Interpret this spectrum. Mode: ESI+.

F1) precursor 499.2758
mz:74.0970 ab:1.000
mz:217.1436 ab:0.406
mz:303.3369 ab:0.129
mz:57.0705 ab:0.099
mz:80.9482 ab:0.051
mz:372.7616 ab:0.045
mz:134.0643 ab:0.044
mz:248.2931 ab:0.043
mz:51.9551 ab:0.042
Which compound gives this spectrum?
Fragments with one fitting formula: 74.0970 C4H12N+, 57.0705 C4H9+. It comes off at 10.3 min.

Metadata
Source given for the study: environmental samples
Mass spectrometer: Q Exactive
Method: LC-MS/MS positive mode, Q Exactive
Setting: shipboard incubation experiment
Material: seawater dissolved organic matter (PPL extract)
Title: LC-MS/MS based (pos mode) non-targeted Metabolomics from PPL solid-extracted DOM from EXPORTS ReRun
Tags: dom, EXPORTS, Marine Metabolomics
Accession: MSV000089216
